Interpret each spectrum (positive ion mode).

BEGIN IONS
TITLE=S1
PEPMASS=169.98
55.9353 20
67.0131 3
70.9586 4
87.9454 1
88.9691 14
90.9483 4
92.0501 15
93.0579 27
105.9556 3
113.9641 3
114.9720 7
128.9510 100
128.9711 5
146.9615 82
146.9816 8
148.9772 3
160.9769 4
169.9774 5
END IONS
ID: Reads as inorganic or metal-containing ion. Elutes at 3.3 min.

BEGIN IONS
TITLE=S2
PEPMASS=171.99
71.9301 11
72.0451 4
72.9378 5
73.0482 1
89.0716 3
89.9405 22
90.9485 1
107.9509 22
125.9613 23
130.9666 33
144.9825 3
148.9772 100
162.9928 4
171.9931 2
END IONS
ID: Reads as inorganic or metal-containing ion. Elutes at 3.3 min.

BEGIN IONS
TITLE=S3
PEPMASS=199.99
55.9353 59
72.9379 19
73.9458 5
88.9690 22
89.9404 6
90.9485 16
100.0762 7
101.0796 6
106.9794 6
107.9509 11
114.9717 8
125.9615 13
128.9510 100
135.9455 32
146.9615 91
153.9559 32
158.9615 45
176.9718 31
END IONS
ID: Reads as inorganic or metal-containing ion. Elutes at 3.3 min.

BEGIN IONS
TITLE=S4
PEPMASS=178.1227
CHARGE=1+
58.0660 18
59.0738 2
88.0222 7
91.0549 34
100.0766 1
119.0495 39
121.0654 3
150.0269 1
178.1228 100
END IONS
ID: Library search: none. No formula scored well. By mass alone: 121.0654 C8H9O+, 91.0549 C7H7+. Commonly read as 91.0549 (benzyl or tropylium), though other structures fit. Elutes at 3.3 min.

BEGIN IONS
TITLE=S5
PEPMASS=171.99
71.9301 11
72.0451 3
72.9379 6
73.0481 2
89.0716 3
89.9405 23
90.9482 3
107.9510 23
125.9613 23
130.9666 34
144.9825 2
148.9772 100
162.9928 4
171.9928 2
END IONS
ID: Reads as inorganic or metal-containing ion. Elutes at 3.3 min.

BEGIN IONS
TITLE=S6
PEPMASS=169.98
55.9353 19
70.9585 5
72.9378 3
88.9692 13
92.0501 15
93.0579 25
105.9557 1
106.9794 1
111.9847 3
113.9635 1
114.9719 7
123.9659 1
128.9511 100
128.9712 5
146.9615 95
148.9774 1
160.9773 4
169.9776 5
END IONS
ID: Reads as inorganic or metal-containing ion. Elutes at 3.3 min.

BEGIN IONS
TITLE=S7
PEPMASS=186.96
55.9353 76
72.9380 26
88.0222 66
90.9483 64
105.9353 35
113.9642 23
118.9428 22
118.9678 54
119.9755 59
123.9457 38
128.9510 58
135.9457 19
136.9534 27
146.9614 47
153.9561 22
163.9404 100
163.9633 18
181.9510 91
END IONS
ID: Reads as inorganic or metal-containing ion. Elutes at 3.3 min.

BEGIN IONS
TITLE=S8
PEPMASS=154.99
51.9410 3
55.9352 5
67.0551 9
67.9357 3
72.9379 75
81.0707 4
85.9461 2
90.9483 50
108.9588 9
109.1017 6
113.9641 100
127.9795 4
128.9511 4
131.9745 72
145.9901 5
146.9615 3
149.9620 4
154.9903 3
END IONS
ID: Reads as inorganic or metal-containing ion. Elutes at 3.3 min.

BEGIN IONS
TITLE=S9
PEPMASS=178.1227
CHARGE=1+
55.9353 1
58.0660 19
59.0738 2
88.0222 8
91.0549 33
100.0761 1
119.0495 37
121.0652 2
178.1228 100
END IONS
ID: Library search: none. No formula scored well. By mass alone: 121.0652 C8H9O+. Elutes at 3.3 min.

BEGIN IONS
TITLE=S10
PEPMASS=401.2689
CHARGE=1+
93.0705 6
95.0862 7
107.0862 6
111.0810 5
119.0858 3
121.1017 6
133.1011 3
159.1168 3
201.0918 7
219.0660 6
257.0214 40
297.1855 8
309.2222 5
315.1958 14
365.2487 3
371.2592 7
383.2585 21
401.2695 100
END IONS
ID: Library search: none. No formula scored well. By mass alone: 159.1168 C12H15+, 133.1011 C10H13+, 121.1017 C9H13+, 119.0858 C9H11+, 111.0810 C7H11O+. Elutes at 3.3 min.

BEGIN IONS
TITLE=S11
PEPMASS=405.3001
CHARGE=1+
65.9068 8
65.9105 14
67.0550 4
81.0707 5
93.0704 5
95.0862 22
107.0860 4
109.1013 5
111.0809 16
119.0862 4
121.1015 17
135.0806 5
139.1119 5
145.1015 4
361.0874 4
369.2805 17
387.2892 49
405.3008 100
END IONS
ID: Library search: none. No formula scored well. By mass alone: 145.1015 C11H13+, 139.1119 C9H15O+, 135.0806 C9H11O+, 121.1015 C9H13+, 119.0862 C9H11+, 111.0809 C7H11O+, 109.1013 C8H13+, 107.0860 C8H11+, 93.0704 C7H9+. Elutes at 3.3 min.

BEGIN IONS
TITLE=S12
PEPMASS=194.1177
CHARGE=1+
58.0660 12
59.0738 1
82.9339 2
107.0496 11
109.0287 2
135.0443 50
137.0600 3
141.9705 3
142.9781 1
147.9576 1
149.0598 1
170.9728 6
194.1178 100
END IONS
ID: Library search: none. No formula scored well. By mass alone: 137.0600 C8H9O2+, 107.0496 C7H7O+. Elutes at 3.3 min.

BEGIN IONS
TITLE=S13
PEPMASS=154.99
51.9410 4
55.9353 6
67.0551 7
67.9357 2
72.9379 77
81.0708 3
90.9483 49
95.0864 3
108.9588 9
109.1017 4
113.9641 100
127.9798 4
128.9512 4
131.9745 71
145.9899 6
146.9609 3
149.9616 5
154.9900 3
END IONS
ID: Reads as inorganic or metal-containing ion. Elutes at 3.4 min.

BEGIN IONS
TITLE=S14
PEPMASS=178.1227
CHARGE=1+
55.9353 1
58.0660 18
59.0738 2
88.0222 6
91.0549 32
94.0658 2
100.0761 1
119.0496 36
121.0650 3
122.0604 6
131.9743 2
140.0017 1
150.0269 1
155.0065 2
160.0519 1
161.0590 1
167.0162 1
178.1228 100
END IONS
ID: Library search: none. No formula scored well. By mass alone: 122.0604 C7H8NO+, 121.0650 C8H9O+, 94.0658 C6H8N+. Elutes at 3.4 min.

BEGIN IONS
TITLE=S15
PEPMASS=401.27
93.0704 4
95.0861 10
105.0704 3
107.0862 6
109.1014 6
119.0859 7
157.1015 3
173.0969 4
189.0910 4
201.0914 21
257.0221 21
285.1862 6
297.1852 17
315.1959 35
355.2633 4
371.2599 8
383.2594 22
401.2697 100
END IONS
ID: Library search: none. No formula scored well. By mass alone: 157.1015 C12H13+, 119.0859 C9H11+, 109.1014 C8H13+, 107.0862 C8H11+, 105.0704 C8H9+, 95.0861 C7H11+, 93.0704 C7H9+. Elutes at 3.4 min.

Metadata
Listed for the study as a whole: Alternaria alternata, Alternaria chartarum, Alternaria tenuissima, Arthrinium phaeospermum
Instrument: Q Exactive Plus
Preparation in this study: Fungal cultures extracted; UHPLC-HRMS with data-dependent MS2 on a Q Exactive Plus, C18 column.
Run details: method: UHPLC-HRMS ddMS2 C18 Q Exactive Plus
Dataset: environmental fungi dataset 01
